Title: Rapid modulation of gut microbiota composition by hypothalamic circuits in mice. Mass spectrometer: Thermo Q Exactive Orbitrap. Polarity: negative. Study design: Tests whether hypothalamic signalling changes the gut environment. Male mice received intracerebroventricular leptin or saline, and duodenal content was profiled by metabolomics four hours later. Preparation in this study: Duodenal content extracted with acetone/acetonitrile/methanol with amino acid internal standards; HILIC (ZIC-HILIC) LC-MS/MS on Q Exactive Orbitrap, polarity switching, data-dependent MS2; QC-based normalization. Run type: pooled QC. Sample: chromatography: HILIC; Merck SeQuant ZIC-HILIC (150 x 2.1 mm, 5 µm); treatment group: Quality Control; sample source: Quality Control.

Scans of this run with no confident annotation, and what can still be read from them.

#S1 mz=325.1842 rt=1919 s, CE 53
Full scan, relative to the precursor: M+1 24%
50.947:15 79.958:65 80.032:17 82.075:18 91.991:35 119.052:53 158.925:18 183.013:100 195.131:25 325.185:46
Likely formula C18H30O3S ([M-H]-, ion C18H29O3S-). Likely class: Benzene and substituted derivatives. A better scan would help confirm this.
Possible structures for C18H30O3S [M-H]- (probability): 4-dodecan-3-ylbenzenesulfonic acid, CCCCCCCCCC(CC)c1ccc(S(=O)(=O)O)cc1, p=0.12 | 2-dodecan-3-ylbenzenesulfonic acid, CCCCCCCCCC(CC)c1ccccc1S(=O)(=O)O, p=0.05 | 4-dodecan-2-ylbenzenesulfonic acid, CCCCCCCCCCC(C)c1ccc(S(=O)(=O)O)cc1, p=0.04 | other, p=0.79
Fragment ions: m/z 183.013 C8H7O3S- | m/z 325.185 C18H29O3S- (precursor)

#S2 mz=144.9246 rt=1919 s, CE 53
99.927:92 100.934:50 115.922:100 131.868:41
Reads as inorganic or metal-containing ion. The spectrum may be mixed.

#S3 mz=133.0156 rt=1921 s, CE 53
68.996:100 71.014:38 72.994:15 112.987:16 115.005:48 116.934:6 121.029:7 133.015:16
Tentative composition C5HN4O-. A better scan would help confirm this. The spectrum may be mixed.

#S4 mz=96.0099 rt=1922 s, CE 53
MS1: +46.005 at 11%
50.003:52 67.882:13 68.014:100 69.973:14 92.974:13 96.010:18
Precursor loses CO to 68.014, CH2O2 to 50.003. Low-mass fragments fit 68.014 C3H2NO-. No formula scored well. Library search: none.

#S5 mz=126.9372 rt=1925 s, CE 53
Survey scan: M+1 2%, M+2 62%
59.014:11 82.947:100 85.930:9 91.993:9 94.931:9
Precursor loses CO2 to 82.947. No formula scored well. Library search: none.

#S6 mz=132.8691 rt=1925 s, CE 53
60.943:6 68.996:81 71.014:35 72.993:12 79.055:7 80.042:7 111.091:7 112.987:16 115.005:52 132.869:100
No formula scored well. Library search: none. The spectrum may be mixed.

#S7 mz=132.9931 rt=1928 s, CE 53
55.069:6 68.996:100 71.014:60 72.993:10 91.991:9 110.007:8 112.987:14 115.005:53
Low-mass fragments fit 71.014 C3H3O2-. No formula scored well. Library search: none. The spectrum may be mixed.

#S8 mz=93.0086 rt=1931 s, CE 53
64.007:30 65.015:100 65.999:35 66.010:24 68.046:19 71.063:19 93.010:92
Precursor loses HCN to 65.999, CO to 65.015. No formula scored well. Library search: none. The spectrum may be mixed.

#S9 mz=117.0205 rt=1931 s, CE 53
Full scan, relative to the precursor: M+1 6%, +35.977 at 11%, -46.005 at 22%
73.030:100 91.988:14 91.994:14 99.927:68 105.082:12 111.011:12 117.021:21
Reads as inorganic or metal-containing ion. A better scan would help confirm this.

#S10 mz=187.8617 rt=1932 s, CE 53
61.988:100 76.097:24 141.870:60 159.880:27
Reads as inorganic or metal-containing ion.

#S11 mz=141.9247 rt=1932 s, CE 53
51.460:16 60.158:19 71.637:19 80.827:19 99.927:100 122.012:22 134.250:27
Reads as inorganic or metal-containing ion. A better scan would help confirm this.

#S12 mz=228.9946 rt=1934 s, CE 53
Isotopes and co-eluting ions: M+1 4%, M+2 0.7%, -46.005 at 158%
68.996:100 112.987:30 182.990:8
Tentative composition C4H3F6O4-.
Fragment ions: m/z 68.996 CF3- | m/z 182.990 C3HF6O2-

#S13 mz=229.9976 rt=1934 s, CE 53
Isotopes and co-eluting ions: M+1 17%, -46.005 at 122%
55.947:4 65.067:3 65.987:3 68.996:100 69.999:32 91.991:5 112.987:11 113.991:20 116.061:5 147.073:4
Tentative composition C4H3F6O4-. What was isolated is the M+1 isotope of that ion.

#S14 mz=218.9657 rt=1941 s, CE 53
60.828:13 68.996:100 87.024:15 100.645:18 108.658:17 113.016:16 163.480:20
Likely 1,1,1,3,3,3-hexafluoropropane-2,2-diol, OC(O)(C(F)(F)F)C(F)(F)F (C3H2F6O2, [M+Cl]-). A better scan would help confirm this.
Possible structures for C3H2F6O2 [M+Cl]- (probability): 1,1,1,3,3,3-hexafluoropropane-2,2-diol, OC(O)(C(F)(F)F)C(F)(F)F, p=0.76 | other, p=0.24
Fragment ions: m/z 68.996 CF3-

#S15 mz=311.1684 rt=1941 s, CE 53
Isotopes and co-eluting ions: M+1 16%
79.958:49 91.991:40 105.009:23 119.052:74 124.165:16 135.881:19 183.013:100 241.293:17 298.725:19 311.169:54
Composition C17H27O3S-; not identified further. A better scan would help confirm this.
